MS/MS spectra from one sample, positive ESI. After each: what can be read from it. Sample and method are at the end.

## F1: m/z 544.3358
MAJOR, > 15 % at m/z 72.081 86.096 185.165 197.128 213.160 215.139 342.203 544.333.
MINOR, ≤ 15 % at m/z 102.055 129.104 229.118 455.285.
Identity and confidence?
Ion formula probably C25H46N5O8+. (p = 0.56). Elutes at 5.6 min.
Chance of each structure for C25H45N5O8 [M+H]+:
- CCC(C)C(N)C(=O)NC(CCC(=O)O)C(=O)NC(C(=O)NC(C(=O)NC(C)C(=O)O)C(C)CC)C(C)C, p=27%
- CCC(C)C(NC(=O)C(C)NC(=O)C(NC(=O)C(N)C(C)C)C(C)CC)C(=O)NC(CCC(=O)O)C(=O)O, p=5%
- something else, p=68%
Peak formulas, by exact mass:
- 544.333 = C25H46N5O8+ precursor
- 455.285 = C22H39N4O6+ loss of C3H7NO2
- 342.203 = C16H28N3O5+
- 229.118 = C10H17N2O4+
- 215.139 = C10H19N2O3+
- 213.160 = C11H21N2O2+
- 197.128 = C10H17N2O2+
- 185.165 = C10H21N2O+
- 102.055 = C4H8NO2+
- 86.096 = C5H12N+
- 72.081 = C4H10N+

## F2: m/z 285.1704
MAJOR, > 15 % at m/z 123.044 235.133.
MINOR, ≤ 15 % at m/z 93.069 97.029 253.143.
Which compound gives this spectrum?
Ion formula probably C15H25O5+. (p = 0.55). Elutes at 9.8 min.
Chance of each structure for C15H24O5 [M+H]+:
- CC(C)CC(=O)OC1C(=O)C(CO)=CC(O)C1C(C)C, p=24%
- something else, p=76%
Peak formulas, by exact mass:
- 253.143 = C14H21O4+ loss of CH4O
- 235.133 = C14H19O3+ loss of CH6O2
- 123.044 = C7H7O2+
- 97.029 = C5H5O2+

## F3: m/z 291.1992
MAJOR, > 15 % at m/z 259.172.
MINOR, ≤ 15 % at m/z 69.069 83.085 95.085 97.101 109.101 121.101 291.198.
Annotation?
Losses from the precursor: CH4O to 259.172. Tentative formulas, best first: C15H31O3S+ (score 0.73, explains 100%). Top candidate: [M+H]+ of C15H30O3S. Assuming C15H31O3S+: assigned ions: 259.172 C14H27O2S+, 109.101 C8H13+, 97.101 C7H13+, 95.085 C7H11+, 83.085 C6H11+, 69.069 C5H9+. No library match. Elutes at 11.2 min.

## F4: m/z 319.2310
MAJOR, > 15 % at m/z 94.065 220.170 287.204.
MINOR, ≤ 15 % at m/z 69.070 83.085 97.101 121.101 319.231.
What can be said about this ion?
Losses from the precursor: CH4O to 287.204. By mass alone: 97.101 C7H13+, 94.065 C6H8N+, 83.085 C6H11+. Formula: undetermined. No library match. Elutes at 12.8 min.

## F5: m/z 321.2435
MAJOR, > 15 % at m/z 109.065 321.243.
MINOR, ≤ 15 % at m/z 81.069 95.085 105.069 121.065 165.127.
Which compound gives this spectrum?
Likely formula C20H32O3 ([M+H]+, ion C20H33O3+). (p = 0.82). Elutes at 17.6 min.
Peak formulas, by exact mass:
- 321.243 = C20H33O3+ precursor
- 165.127 = C11H17O+
- 121.065 = C8H9O+
- 109.065 = C7H9O+
- 105.069 = C8H9+
- 95.085 = C7H11+
- 81.069 = C6H9+

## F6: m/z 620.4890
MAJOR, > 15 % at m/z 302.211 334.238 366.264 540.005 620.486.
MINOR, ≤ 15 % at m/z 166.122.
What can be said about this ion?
Tentative formulas, best first: C37H66NO6+ (score 0.42, explains 84%). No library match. Elutes at 20.4 min.

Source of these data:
Organism or sample type: Vibrio
MS platform: impact II
Preparation in this study: Cultures on agar or in broth extracted with 2:2:1 MeOH:EtOAc:H2O, wet or lyophilized; LC-MS/MS on a Bruker impact II QTOF.
Sample metadata: medium: agar; extract: Wet; strain: Ofav2-20
Study: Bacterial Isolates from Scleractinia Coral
